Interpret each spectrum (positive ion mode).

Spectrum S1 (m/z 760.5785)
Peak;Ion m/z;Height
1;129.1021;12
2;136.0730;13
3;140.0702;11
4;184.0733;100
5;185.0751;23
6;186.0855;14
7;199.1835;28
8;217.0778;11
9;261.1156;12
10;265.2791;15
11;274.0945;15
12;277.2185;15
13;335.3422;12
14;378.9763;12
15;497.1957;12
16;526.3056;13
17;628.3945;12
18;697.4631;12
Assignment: The ion is C42H83NO8P+. This scan alone may not settle the call. It comes off at 6.4 min.

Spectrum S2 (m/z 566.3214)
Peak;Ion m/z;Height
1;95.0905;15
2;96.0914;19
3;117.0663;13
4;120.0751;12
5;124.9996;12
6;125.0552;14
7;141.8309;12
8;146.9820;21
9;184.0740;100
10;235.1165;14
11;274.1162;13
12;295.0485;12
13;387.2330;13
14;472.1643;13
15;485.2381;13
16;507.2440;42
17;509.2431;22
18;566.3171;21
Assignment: Ion formula probably C28H50NNaO7P+. It comes off at 6.5 min.

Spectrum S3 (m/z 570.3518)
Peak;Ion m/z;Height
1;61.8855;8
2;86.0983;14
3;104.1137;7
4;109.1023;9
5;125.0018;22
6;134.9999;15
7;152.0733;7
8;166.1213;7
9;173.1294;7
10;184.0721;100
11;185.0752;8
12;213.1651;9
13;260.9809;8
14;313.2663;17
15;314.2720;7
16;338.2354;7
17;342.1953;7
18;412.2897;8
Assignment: Tentatively the lipid LPC 22:5 (C30H52NO7P, [M+H]+). It comes off at 6.6 min.
Peaks: 109.1023 C8H13+; 213.1651 C16H21+

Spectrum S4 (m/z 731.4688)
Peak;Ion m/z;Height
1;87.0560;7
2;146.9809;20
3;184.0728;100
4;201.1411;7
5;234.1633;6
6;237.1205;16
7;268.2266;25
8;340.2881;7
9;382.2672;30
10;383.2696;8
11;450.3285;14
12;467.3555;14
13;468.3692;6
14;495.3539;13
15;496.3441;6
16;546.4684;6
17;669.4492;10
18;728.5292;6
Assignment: Small ions: 87.0560 C3H7N2O+. Formula: undetermined. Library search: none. It comes off at 7.3 min.

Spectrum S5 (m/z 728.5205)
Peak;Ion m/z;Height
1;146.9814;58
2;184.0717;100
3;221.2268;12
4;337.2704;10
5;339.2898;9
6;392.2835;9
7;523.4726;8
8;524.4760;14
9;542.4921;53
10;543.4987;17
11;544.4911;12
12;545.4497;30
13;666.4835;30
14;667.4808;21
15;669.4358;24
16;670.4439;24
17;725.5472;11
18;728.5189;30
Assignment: C40H75NO8P+; most likely C40H74NO8P as [M+H]+. No structure assigned. Likely class: Glycerophospholipids. It comes off at 8.0 min.
Peaks: 221.2268 C16H29+; 339.2898 C21H39O3+; 523.4726 C33H63O4+; 542.4921 C36H64NO2+; 543.4987 C33H67O5+; 666.4835 C38H69NO6P+ (C2H6O2 lost); 670.4439 C36H65NO8P+ (C4H10 lost); 728.5189 C40H75NO8P+ (precursor)

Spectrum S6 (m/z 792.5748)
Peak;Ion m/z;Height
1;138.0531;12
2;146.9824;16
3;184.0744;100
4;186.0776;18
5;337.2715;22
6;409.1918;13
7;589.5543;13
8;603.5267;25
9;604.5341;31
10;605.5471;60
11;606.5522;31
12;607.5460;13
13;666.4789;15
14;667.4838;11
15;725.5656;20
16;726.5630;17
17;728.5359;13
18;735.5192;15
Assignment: Tentatively the lipid PC 34:1;O2 (C42H82NO10P, [M+H]+). It comes off at 8.1 min.
Peaks: 337.2715 C21H37O3+; 409.1918 C25H30O3P+; 589.5543 C39H73O3+; 605.5471 C39H73O4+; 725.5656 C39H82O9P+ (C3HNO lost); 726.5630 C38H81NO9P+ (C4H2O lost); 728.5359 C41H77O8P+•; 735.5192 C39H76O10P+ (C3H7N lost)

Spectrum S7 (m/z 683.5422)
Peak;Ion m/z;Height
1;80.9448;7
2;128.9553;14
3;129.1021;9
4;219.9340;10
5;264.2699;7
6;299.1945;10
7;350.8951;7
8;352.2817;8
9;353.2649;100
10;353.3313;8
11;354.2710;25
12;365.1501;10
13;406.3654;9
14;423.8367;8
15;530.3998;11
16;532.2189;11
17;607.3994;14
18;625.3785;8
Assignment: The ion is C38H76NaO8+. This scan alone may not settle the call. It comes off at 8.4 min.
Peaks: 353.2649 C19H38NaO4+

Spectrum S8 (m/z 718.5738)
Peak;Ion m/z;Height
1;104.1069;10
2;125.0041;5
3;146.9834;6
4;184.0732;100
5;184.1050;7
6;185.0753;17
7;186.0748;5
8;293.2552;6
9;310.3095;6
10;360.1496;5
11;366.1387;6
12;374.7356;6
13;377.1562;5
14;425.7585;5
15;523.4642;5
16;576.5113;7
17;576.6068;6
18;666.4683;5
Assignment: C40H81NO7P+; most likely C40H80NO7P as [M+H]+. No structure assigned. Likely class: Glycerophospholipids. It comes off at 8.7 min.
Peaks: 104.1069 C5H14NO+; 146.9834 C4H4O4P+; 310.3095 C20H40NO+; 576.5113 C33H71NO4P+; 576.6068 C39H78NO+

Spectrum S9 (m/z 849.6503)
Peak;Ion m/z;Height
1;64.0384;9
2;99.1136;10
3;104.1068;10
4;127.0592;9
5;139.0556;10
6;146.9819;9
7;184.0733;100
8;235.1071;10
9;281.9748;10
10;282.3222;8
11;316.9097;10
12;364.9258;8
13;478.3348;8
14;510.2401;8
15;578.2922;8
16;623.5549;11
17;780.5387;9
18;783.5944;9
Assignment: Tentatively the lipid SM 44:6;O3 (C49H89N2O7P, [M+H]+). It comes off at 8.9 min.
Peaks: 64.0384 CH6NO2+; 104.1068 C5H14NO+; 235.1071 C12H15N2O3+

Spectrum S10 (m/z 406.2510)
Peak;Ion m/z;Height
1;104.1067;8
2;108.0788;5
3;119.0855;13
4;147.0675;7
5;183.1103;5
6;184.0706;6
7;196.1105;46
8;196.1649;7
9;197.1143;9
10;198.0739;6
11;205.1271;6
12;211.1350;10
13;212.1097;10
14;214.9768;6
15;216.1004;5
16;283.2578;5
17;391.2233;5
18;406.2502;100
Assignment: Ion formula probably C30H32N+. This scan alone may not settle the call. It comes off at 9.1 min.

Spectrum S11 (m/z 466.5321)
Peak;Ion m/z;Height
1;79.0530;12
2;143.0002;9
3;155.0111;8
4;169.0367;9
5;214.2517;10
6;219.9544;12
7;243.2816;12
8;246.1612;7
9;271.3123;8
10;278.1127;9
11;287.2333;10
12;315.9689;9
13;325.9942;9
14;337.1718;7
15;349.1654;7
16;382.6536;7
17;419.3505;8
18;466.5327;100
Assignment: Ion formula probably C32H68N+. This scan alone may not settle the call. It comes off at 9.1 min.

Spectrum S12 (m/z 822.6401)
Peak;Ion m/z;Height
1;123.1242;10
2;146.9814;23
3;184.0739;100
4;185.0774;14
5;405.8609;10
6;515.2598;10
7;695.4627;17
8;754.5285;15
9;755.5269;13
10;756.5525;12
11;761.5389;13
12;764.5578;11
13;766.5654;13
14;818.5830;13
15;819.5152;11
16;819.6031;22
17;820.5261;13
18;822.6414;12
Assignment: The ion is C48H89NO7P+. This scan alone may not settle the call. Some main peaks are unassigned, so the spectrum may be mixed. It comes off at 9.3 min.

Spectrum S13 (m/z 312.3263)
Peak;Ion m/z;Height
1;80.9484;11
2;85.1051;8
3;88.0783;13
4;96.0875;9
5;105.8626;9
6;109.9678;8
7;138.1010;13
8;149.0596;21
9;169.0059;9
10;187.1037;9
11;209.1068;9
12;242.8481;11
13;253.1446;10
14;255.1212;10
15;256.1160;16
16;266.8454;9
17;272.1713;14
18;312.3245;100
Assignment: Ion formula probably C20H42NO+. The call may need more than this one scan. It comes off at 9.4 min.

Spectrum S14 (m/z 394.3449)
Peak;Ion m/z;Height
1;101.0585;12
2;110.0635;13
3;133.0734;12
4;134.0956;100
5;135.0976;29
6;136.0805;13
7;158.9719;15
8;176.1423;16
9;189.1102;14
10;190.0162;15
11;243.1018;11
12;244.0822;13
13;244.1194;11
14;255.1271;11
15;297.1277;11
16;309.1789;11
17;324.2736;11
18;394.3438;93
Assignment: Ion formula probably C28H44N+. The call may need more than this one scan. It comes off at 10.5 min.

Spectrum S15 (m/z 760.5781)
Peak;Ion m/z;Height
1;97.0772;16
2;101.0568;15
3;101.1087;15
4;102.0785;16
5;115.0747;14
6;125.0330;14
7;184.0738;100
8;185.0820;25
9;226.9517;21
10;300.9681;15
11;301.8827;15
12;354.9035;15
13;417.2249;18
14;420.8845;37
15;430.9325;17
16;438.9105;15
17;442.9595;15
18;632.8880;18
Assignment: Ion formula probably C42H83NO8P+. This scan alone may not settle the call. Some main peaks are unassigned, so the spectrum may be mixed. It comes off at 12.8 min.

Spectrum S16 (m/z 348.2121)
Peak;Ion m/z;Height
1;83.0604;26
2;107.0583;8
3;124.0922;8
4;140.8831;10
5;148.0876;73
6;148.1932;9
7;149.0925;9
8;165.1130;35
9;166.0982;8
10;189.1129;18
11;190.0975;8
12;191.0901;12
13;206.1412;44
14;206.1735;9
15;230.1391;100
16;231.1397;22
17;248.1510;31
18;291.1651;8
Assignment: Small ions: 83.0604 C4H7N2+. Candidate ion formulas, none certain: C15H30N3O6+ (71% of fragment height). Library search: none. It comes off at 13.2 min.

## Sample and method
Sample origin: Homo sapiens
Acquired on: maXis
Material: sputum
Method: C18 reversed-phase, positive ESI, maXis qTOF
Title: Cross Sectional CF Sputum Samples
Tags: cystic fibrosis, sputum
Accession: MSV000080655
